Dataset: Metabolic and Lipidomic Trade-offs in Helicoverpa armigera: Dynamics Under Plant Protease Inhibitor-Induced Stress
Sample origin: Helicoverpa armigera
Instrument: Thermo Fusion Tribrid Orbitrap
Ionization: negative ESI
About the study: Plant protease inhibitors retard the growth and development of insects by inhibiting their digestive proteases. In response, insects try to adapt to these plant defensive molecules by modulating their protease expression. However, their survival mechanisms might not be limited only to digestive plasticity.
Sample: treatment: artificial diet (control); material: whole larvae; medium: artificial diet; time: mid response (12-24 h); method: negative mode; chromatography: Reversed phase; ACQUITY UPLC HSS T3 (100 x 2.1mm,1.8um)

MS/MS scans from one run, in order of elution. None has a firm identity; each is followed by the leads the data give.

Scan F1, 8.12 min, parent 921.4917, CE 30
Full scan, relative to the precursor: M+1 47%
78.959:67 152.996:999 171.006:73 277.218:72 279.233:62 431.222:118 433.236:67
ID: Tentatively CCC=CC=CC=CCCCCCCCCCC(=O)OCC(O)COP(=O)(O)OCC(O)COP(=O)(O)OCC(O)COC(=O)CCCCCCCCC=CC=CCCCCC or a related isomer (C45H80O15P2, [M-H]-). Likely class: Glycerophospholipids.
Candidates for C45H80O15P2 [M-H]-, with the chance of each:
  42% CCC=CC=CC=CCCCCCCCCCC(=O)OCC(O)COP(=O)(O)OCC(O)COP(=O)(O)OCC(O)COC(=O)CCCCCCCCC=CC=CCCCCC
  58% not listed
Peak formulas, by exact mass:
  78.959 O3P-
  152.996 C3H6O5P-
  171.006 C3H8O6P-
  277.218 C18H29O2-
  279.233 C18H31O2-
  433.236 C21H38O7P-

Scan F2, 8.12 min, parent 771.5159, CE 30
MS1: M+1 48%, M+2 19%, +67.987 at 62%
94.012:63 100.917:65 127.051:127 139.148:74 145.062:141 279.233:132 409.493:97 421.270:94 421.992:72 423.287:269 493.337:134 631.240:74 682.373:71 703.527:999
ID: Ion formula probably C42H72N2NaO9-. This ion alone may not settle the call.
Peak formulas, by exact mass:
  127.051 C5H7N2O2-
  145.062 C5H9N2O3-
  279.233 C18H31O2-
  493.337 C25H49O9-

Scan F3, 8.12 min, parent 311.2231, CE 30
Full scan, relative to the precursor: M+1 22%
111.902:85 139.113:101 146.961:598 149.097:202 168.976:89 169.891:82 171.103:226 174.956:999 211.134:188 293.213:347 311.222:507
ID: Ion formula probably C18H31O4-. Possibly formed in the source.
